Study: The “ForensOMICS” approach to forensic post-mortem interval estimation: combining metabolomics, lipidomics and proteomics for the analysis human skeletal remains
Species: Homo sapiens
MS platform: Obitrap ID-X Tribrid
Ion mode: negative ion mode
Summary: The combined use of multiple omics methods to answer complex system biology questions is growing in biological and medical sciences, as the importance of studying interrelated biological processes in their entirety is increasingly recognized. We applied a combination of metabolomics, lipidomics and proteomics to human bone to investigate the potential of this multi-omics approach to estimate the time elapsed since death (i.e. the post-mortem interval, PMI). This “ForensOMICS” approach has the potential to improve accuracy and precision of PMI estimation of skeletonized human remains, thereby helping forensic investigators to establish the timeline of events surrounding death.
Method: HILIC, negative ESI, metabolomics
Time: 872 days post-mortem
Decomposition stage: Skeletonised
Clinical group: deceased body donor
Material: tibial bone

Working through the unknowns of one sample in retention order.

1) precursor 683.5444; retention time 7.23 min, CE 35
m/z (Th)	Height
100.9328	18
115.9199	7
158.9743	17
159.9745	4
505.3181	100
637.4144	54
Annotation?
Ion formula probably C40H75O8-. Some main peaks are unassigned, so the spectrum may be mixed. The spectrum may be mixed.

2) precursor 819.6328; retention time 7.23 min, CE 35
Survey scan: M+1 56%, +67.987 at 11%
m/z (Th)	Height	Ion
155.1068	9	C9H15O2-
181.1224	11	C11H17O2-
199.1331	4	C11H19O3-
217.1069	4	C10H17O5-
225.1119	8	C12H17O4-
255.2316	19	C16H31O2-
281.2470	35	C18H33O2-
555.3874	17	C31H55O8-
581.4028	5	C33H57O8-
819.6323	100	C49H87O9- (precursor)
Which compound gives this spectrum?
Ion formula probably C49H87O9-.

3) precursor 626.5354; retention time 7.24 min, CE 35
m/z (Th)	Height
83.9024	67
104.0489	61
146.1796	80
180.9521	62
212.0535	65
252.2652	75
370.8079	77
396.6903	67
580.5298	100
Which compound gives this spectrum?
Ion formula probably C37H72NO6-. Some main peaks are unassigned, so the spectrum may be mixed.

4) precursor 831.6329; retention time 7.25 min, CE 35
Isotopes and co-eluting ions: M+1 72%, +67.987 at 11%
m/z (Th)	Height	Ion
167.1066	9	C10H15O2-
185.1172	10	C10H17O3-
255.2314	5	C16H31O2-
279.2313	3	C18H31O2-
281.2470	43	C18H33O2-
283.2632	3	C18H35O2-
303.1426	3	C14H23O7-
567.3875	17	C32H55O8-
785.5895	5	C48H81O8- loss of C2H6O
831.6320	100	C50H87O9- (precursor)
Best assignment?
Ion formula probably C50H87O9-.

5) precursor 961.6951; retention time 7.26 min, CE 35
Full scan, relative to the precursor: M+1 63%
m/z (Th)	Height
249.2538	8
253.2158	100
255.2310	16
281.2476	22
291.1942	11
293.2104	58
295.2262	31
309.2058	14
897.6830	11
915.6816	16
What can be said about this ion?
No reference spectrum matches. No formula scored well. Mass differences fit CH2O2 to 915.6816, CH2O2 + H2O to 897.6830.

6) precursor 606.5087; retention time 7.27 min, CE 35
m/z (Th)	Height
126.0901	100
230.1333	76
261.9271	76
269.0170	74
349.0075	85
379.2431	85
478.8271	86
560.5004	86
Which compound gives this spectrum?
Ion formula probably C37H68NO5-. Some main peaks are unassigned, so the spectrum may be mixed.

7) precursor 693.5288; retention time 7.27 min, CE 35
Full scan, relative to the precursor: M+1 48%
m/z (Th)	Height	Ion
99.0080	100	C4H3O3-
629.5226	4
647.5300	4
What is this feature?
C41H73O8-; most likely C41H74O8 as [M-H]-. No structure assigned. Likely class: Glycerolipids. This scan alone may not settle the call. Estimated probability 0.86.

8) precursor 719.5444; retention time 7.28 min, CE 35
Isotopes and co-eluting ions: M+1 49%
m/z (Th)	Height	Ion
99.0089	100	C4H3O3-
627.5193	7	C37H71O7- loss of C6H4O
673.3658	10
673.5638	6
719.5465	10	C43H75O8- (precursor)
Identity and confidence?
Ion formula probably C43H75O8-.

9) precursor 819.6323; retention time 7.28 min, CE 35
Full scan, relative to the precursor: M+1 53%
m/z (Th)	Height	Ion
155.1065	9	C9H15O2-
181.1221	10	C11H17O2-
199.0962	4	C10H15O4-
217.1065	3	C10H17O5-
255.2314	12	C16H31O2-
281.2468	28	C18H33O2-
555.3880	19	C31H55O8-
581.4023	4	C33H57O8-
773.5890	3	C47H81O8- loss of C2H6O
819.6320	100	C49H87O9- (precursor)
What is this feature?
Ion formula probably C49H87O9-.

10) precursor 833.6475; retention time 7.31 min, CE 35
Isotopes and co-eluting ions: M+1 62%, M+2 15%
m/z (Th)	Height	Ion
169.1222	17	C10H17O2-
171.1015	5	C9H15O3-
231.1221	2	C11H19O5-
281.2468	24	C18H33O2-
287.1481	1	C14H23O6-
305.1576	2	C14H25O7-
569.4026	19	C32H57O8-
655.5477	1	C39H75O7-
787.4465	1
833.6470	100	C50H89O9- (precursor)
Best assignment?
Ion formula probably C50H89O9-.

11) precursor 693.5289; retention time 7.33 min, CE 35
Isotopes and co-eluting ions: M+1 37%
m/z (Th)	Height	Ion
99.0080	24	C4H3O3-
111.0808	100	C7H11O-
173.0808	51	C8H13O4-
227.2001	39	C14H27O2-
229.1069	22	C11H17O5-
247.1171	24	C11H19O6-
255.2314	80	C16H31O2-
457.3146	58	C25H45O7-
485.3459	92	C27H49O7-
655.8002	9
What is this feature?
C41H73O8-; most likely C41H74O8 as [M-H]-. No structure assigned. Likely class: Glycerolipids. Estimated probability 0.92.

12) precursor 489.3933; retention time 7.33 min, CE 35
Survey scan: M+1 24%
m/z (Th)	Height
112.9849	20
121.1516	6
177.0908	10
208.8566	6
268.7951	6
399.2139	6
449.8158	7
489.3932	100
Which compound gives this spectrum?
Ion formula C31H53O4-; adduct and structure open. This scan alone may not settle the call.

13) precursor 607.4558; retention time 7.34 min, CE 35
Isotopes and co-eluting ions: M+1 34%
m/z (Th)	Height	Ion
195.1384	11	C12H19O2-
219.1378	17	C14H19O2-
223.1327	34	C13H19O3-
247.1328	24	C15H19O3-
280.0935	9
291.1224	29	C16H19O5-
337.1642	100	C18H25O6-
504.3430	12
561.4186	10	C34H57O6- loss of C2H6O
607.4569	42	C36H63O7- (precursor)
Best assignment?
C36H63O7-; most likely C36H64O7 as [M-H]-. No structure assigned. Estimated probability 0.87.

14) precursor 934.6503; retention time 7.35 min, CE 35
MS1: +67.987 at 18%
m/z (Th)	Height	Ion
151.0974	4	C6H15O4-
281.2466	8	C18H33O2-
390.7548	5
395.2496	6
564.5338	10	C36H70NO3-
641.7065	5
721.9303	5
818.6234	6
888.6382	100	C52H91NO8P- loss of CH2O2
What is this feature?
C53H93NO10P-; most likely C52H92NO8P as [M+HCOO]-. No structure assigned. Estimated probability 0.71.

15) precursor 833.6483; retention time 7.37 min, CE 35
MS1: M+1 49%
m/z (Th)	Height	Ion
169.1223	17	C10H17O2-
171.1015	6	C9H15O3-
231.1225	3	C11H19O5-
281.2468	28	C18H33O2-
287.1486	2	C14H23O6-
305.1588	2	C14H25O7-
551.3947	1	C32H55O7-
569.4033	18	C32H57O8-
787.4455	1
833.6475	100	C50H89O9- (precursor)
Which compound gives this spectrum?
Ion formula probably C50H89O9-.

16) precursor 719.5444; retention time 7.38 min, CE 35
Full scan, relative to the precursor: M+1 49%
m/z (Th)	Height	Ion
99.0088	100	C4H3O3-
627.5247	4
673.3640	5
719.5494	7	C43H75O8- (precursor)
What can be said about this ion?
Ion formula probably C43H75O8-.

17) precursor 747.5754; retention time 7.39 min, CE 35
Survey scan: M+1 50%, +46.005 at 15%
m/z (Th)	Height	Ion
111.0808	76	C7H11O-
173.0809	22	C8H13O4-
253.2157	42	C16H29O2-
279.2315	18	C18H31O2-
281.2469	50	C18H33O2-
483.3302	29	C27H47O7-
485.3453	19	C27H49O7-
511.3614	41	C29H51O7-
687.5415	20
747.5750	100	C45H79O8- (precursor)
Identity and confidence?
C45H79O8-; most likely C45H80O8 as [M-H]-. No structure assigned. Likely class: Glycerolipids. Estimated probability 0.89.

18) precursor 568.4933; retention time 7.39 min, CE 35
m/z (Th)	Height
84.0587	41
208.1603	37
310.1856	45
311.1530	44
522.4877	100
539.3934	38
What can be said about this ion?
Ion formula probably C34H66NO5-.

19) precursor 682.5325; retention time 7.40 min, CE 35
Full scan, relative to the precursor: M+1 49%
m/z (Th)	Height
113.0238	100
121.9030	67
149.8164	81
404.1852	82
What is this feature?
Likely inorganic or metal-containing ion. This scan alone may not settle the call. Estimated probability 0.78.

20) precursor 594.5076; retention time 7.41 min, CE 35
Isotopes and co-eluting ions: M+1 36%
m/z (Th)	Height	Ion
248.7632	28
286.0590	27
416.8370	24
548.5041	100	C35H66NO3- loss of CH2O2
Annotation?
Ion formula probably C36H68NO5-. Estimated probability 0.85.

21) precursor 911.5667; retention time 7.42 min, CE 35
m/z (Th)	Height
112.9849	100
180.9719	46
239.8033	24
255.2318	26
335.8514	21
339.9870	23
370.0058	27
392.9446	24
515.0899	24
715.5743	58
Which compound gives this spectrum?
Ion formula probably C49H84O13P-. Some main peaks are unassigned, so the spectrum may be mixed. The spectrum may be mixed.

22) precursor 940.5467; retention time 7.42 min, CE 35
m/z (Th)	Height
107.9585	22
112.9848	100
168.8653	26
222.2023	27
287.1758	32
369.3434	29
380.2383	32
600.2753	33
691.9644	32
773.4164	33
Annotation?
Ion formula probably C52H78NO14-. This scan alone may not settle the call. Some main peaks are unassigned, so the spectrum may be mixed. The spectrum may be mixed.

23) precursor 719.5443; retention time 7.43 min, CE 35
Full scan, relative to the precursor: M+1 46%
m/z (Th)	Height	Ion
99.0088	100	C4H3O3-
168.9617	10
196.8506	9
214.1715	10
396.4810	9
627.5202	10	C37H71O7- loss of C6H4O
655.5636	10
673.3678	10
673.5648	18
719.5468	16	C43H75O8- (precursor)
Best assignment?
Ion formula probably C43H75O8-.

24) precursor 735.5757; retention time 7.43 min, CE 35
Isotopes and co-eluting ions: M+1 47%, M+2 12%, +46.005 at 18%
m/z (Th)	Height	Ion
125.0965	100	C8H13O-
187.0965	23	C9H15O4-
227.2004	27	C14H27O2-
253.2159	21	C16H29O2-
255.2315	18	C16H31O2-
281.2469	35	C18H33O2-
471.3302	28	C26H47O7-
499.3615	20	C28H51O7-
525.3771	28	C30H53O7-
735.5740	87	C44H79O8- (precursor)
Best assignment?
Ion formula probably C44H79O8-.

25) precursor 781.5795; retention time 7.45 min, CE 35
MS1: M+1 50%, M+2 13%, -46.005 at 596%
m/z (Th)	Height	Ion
125.0965	67	C8H13O-
187.0965	19	C9H15O4-
227.2004	18	C14H27O2-
253.2159	16	C16H29O2-
255.2314	18	C16H31O2-
281.2470	25	C18H33O2-
471.3304	16	C26H47O7-
499.3613	14	C28H51O7-
525.3771	16	C30H53O7-
735.5740	100	C44H79O8- loss of CH2O2
Annotation?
Ion formula probably C45H81O10-. Estimated probability 0.75.

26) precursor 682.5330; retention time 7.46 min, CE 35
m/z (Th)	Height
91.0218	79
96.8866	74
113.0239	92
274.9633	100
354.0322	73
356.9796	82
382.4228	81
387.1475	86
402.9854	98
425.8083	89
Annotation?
Likely inorganic or metal-containing ion. This scan alone may not settle the call. Estimated probability 0.78.

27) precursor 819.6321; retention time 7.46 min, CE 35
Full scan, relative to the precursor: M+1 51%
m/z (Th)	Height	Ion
181.1223	13	C11H17O2-
207.1014	11	C12H15O3-
225.1118	37	C12H17O4-
243.1223	8	C12H19O5-
255.2314	29	C16H31O2-
281.2468	31	C18H33O2-
555.3875	20	C31H55O8-
581.4030	19	C33H57O8-
773.5904	9	C47H81O8- loss of C2H6O
819.6317	100	C49H87O9- (precursor)
Annotation?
Ion formula probably C49H87O9-.

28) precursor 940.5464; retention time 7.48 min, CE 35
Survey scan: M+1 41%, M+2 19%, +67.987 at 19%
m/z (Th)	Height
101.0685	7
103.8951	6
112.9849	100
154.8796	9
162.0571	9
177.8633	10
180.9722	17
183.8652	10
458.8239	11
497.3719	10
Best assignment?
Ion formula probably C52H78NO14-. This scan alone may not settle the call. Some main peaks are unassigned, so the spectrum may be mixed.

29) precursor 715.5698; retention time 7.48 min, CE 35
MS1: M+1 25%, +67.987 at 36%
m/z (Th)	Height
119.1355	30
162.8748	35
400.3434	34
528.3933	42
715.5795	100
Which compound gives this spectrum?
Ion formula C40H80N2O6P-; adduct and structure open. This ion alone may not settle the call.

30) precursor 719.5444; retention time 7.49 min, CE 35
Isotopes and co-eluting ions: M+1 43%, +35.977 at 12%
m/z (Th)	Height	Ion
99.0088	100	C4H3O3-
102.9855	12
221.9073	10
281.2491	13	C18H33O2-
400.0317	11
434.7021	12
575.4913	12	C33H67O7-
673.3668	14
673.5645	18
685.0804	12
Best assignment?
Ion formula probably C43H75O8-.

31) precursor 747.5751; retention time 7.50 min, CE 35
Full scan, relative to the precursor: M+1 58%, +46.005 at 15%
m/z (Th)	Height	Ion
111.0808	78	C7H11O-
173.0809	48	C8H13O4-
229.1069	24	C11H17O5-
247.1171	27	C11H19O6-
253.2159	72	C16H29O2-
281.2470	81	C18H33O2-
483.3308	60	C27H47O7-
511.3621	72	C29H51O7-
687.5423	14
747.5756	100	C45H79O8- (precursor)
Annotation?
C45H79O8-; most likely C45H80O8 as [M-H]-. No structure assigned. Likely class: Glycerolipids. Estimated probability 0.89.

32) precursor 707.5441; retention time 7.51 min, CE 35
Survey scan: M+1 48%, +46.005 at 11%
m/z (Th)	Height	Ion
81.0182	5	CH5O4-
113.0245	100	C5H5O3-
159.8052	5
255.2327	10	C16H31O2-
281.2482	8	C18H33O2-
388.0270	5
443.3026	15	C24H43O7-
469.3206	4
490.4943	4
707.5497	34	C42H75O8- (precursor)
What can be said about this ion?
Ion formula probably C42H75O8-.

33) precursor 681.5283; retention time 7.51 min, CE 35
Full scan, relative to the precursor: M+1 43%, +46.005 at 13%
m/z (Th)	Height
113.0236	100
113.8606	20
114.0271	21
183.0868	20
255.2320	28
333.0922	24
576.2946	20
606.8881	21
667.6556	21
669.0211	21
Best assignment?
Likely inorganic or metal-containing ion. This scan alone may not settle the call. Estimated probability 0.78.

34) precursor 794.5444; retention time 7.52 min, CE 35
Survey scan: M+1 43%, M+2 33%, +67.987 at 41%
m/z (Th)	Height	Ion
111.0808	29	C7H11O-
173.0809	13	C8H13O4-
253.2159	17	C16H29O2-
254.2192	8
255.2314	44	C16H31O2-
281.2469	100	C18H33O2-
282.2501	10
484.3333	9	C24H52ClNO4P-
744.5519	88
748.5784	70
What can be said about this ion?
Tentatively the lipid PC 34:1 (C42H82NO8P, [M+Cl]-). Estimated probability 0.57.
